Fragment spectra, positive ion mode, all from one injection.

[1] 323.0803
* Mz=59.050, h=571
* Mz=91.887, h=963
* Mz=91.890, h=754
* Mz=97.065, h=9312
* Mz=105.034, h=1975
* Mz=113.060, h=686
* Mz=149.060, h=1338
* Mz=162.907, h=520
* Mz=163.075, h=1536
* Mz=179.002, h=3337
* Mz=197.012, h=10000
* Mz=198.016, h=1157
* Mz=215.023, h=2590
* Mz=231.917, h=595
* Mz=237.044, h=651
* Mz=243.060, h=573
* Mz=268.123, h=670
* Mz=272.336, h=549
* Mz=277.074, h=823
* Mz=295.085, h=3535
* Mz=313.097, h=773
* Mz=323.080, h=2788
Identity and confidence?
Mass differences fit CO to 295.085. By mass alone: 113.060 C6H9O2+, 97.065 C6H9O+. Formula candidates: C12H21O6P2+ 0.18. It comes off at 3.9 min.

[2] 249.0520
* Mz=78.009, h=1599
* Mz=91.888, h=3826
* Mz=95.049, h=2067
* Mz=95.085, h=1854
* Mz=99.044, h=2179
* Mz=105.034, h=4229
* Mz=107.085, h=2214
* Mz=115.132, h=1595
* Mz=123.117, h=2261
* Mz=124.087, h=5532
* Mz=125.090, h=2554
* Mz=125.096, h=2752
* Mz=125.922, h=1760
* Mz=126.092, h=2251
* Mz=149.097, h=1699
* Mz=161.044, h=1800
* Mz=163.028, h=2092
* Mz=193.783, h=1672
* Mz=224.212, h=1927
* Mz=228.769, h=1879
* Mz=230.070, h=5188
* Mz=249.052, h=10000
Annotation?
By mass alone: 125.096 C8H13O+, 107.085 C8H11+, 99.044 C5H7O2+, 95.085 C7H11+, 95.049 C6H7O+. It comes off at 3.2 min.

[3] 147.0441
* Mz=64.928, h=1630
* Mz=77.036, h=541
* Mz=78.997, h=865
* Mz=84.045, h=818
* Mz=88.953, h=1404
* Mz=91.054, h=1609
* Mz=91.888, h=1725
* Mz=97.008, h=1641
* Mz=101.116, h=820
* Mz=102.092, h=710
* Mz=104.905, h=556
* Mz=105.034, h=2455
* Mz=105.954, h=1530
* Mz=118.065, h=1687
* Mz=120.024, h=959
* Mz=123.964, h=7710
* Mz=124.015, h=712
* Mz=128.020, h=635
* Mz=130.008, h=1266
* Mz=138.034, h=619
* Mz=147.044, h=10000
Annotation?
Tentative composition C9H7O2+. May be an in-source fragment. Much of the strong signal is not assigned to this ion. It comes off at 3.0 min.

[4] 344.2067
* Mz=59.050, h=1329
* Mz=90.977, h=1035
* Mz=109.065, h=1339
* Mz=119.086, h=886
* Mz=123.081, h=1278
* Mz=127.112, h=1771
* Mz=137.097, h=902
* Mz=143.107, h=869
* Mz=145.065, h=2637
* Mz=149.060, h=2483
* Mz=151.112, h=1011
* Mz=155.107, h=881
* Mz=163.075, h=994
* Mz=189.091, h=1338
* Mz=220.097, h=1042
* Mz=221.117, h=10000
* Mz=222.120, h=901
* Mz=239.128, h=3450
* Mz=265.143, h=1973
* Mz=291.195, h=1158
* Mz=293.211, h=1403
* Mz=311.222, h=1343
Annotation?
Tentative composition C17H30NO6+. This spectrum alone may not be enough to confirm it. It comes off at 3.5 min.
Annotated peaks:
  265.143 = C15H21O4+ loss of C2H9NO2
  239.128 = C13H19O4+
  189.091 = C12H13O2+
  163.075 = C10H11O2+
  155.107 = C9H15O2+
  151.112 = C10H15O+
  149.060 = C9H9O2+
  145.065 = C10H9O+
  143.107 = C8H15O2+
  137.097 = C9H13O+
  127.112 = C8H15O+
  123.081 = C8H11O+
  119.086 = C9H11+
  109.065 = C7H9O+
  59.050 = C3H7O+

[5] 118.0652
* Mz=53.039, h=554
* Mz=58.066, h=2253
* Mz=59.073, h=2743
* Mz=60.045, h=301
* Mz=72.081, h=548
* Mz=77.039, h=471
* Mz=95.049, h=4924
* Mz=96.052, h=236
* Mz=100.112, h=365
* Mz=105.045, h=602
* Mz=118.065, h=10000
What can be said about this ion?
Composition C8H8N+; not identified further. It comes off at 3.2 min.

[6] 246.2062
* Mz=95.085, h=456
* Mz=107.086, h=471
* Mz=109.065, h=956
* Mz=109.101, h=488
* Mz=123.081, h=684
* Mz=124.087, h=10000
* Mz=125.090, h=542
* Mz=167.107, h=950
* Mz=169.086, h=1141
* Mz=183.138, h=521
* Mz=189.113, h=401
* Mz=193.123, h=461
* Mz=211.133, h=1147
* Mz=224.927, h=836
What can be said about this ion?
No annotation. It comes off at 2.9 min.

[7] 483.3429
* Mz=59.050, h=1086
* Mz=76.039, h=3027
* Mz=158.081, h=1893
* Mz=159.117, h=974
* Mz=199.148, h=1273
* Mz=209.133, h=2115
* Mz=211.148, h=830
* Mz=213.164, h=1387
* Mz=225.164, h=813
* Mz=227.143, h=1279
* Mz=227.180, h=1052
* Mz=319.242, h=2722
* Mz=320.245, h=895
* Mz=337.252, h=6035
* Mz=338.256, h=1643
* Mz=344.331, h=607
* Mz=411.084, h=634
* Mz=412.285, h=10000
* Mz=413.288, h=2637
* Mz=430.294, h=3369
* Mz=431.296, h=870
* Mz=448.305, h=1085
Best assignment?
[M+NH4]+ of C26H43NO6; best candidate, uncertain: glycocholic acid, CC(CCC(=O)NCC(=O)O)C1CCC2C3C(O)CC4CC(O)CCC4(C)C3CC(O)C12C. Class: Steroids and steroid derivatives. It comes off at 3.9 min.
Chance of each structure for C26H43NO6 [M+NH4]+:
  glycocholic acid, CC(CCC(=O)NCC(=O)O)C1CCC2C3C(O)CC4CC(O)CCC4(C)C3CC(O)C12C (70%)
  glycohyocholic acid, CC(CCC(=O)NCC(=O)O)C1CCC2C3C(O)C(O)C4CC(O)CCC4(C)C3CCC12C (6%)
  CC(CCC(=O)NCC(=O)O)C1CCC2C3(O)CCC4CC(O)CCC4(C)C3CC(O)C12C (3%)
  other (21%)
Annotated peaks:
  412.285 = C26H38NO3+ loss of H9NO3
  344.331 = C24H42N+
  337.252 = C24H33O+
  319.242 = C24H31+
  227.180 = C17H23+
  227.143 = C16H19O+
  225.164 = C17H21+
  213.164 = C16H21+
  211.148 = C16H19+
  209.133 = C16H17+
  199.148 = C15H19+
  159.117 = C12H15+
  158.081 = C7H12NO3+
  76.039 = C2H6NO2+
  59.050 = C3H7O+

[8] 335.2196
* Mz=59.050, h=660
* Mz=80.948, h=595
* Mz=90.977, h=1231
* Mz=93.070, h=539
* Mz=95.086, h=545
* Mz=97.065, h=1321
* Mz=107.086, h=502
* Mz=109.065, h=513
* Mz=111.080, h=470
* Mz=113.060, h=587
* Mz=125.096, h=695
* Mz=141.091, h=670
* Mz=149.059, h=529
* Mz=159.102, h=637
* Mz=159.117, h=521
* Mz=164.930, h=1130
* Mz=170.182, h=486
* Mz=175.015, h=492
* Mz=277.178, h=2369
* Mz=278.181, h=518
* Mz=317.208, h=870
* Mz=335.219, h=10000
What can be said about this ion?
Tentative composition C18H32NaO4+. This ion alone may not settle the call. It comes off at 3.7 min.
Annotated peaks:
  335.219 = precursor
  317.208 = C18H30NaO3+ loss of H2O
  277.178 = C15H26NaO3+ loss of C3H6O
  159.117 = C12H15+
  159.102 = C8H15O3+
  149.059 = C9H9O2+
  141.091 = C8H13O2+
  125.096 = C8H13O+
  113.060 = C6H9O2+
  111.080 = C7H11O+
  109.065 = C7H9O+
  107.086 = C8H11+
  97.065 = C6H9O+
  95.086 = C7H11+
  93.070 = C7H9+
  59.050 = C3H7O+

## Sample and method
Organism or sample type: Homo sapiens
Mass spectrometer: Q Exactive
Study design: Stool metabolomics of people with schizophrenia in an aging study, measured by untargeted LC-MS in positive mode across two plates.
Sample metadata: clinical group: schizophrenia; material: stool; method: positive mode, Q Exactive
Title: Schizophrenia and aging study
Accession: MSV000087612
